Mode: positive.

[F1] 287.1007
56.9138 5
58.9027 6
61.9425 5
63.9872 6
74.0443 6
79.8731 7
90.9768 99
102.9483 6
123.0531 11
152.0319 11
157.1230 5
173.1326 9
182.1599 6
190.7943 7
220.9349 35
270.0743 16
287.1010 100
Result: The ion is C13H16N2NaO4+. Retention time: 2.1 min.

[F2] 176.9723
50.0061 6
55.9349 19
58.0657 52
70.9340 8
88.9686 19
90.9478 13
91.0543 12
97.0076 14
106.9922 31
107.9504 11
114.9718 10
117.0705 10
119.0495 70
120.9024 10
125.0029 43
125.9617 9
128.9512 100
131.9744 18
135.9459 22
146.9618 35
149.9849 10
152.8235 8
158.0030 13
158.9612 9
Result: Probably not a sample metabolite as such: iron adduct ion, FeC3H7NO4+. Retention time: 2.1 min.

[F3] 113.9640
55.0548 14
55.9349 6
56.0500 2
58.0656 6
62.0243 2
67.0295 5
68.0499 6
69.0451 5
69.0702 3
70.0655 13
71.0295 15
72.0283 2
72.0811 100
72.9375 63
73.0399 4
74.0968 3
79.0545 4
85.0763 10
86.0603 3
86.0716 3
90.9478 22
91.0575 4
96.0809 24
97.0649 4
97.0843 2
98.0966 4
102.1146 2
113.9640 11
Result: Probably not a sample metabolite as such: iron adduct ion, FeC2H4NO+. This scan alone may not settle the call. Retention time: 2.1 min.

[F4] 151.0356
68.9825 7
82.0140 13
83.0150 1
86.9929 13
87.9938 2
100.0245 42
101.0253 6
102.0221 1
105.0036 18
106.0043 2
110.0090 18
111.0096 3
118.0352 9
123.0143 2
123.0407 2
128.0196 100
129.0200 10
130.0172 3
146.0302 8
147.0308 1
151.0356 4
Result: Probably not a sample metabolite as such: magnesium adduct ion, MgC5H7N2O2+. Retention time: 2.2 min.

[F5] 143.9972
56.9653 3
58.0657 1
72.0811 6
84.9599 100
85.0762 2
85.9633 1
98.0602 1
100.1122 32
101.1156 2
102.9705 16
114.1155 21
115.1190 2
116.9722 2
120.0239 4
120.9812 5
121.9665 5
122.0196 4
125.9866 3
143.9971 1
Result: No formula scored well. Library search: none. Retention time: 2.2 min.

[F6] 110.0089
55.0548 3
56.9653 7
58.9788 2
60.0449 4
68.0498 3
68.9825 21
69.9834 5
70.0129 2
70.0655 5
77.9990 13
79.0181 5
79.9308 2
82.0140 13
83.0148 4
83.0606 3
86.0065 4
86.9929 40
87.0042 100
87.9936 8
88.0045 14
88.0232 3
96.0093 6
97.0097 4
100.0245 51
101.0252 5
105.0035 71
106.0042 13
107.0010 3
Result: Probably not a sample metabolite as such: magnesium adduct ion, MgC3H4NO2+. Retention time: 2.2 min.

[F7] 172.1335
57.0340 3
58.0656 23 C3H8N+
71.0494 4 C4H7O+
72.0811 9 C4H10N+
74.0604 91 C3H8NO+
84.9599 6
86.0965 3
89.9399 6
91.8901 4
91.8930 3
98.0965 3
99.0806 100 C6H11O+
100.0840 6
100.1122 94 C6H14N+
101.1156 8
107.9506 5
113.1075 8
114.0915 6 C6H12NO+
125.0963 3
125.9615 3
128.1437 14 C8H18N+
130.9668 19
142.1469 16
148.9773 24
149.9409 6
149.9619 4
150.0144 4
172.1332 4 C9H18NO2+ (precursor)
Result: Ion C9H18NO2+, likely [M+H]+ of C9H17NO2; structure open. Retention time: 2.2 min.

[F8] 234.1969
63.9031 3
84.9600 8
86.0968 12 C5H12N+
107.0859 5 C8H11+
124.0874 8 C6H10N3+
125.0954 11
147.9299 4
173.0811 4
191.1549 11 C12H19N2+
210.9516 7
234.1968 100 C14H24N3+ (precursor)
Result: Ion C14H24N3+, likely [M+H]+ of C14H23N3; structure open. This scan alone may not settle the call. Retention time: 2.3 min.

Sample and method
Sample origin: Homo sapiens
Instrument: Q Exactive
Material: serum
Title: U19 T1000 Serum Untargeted Metabolomics
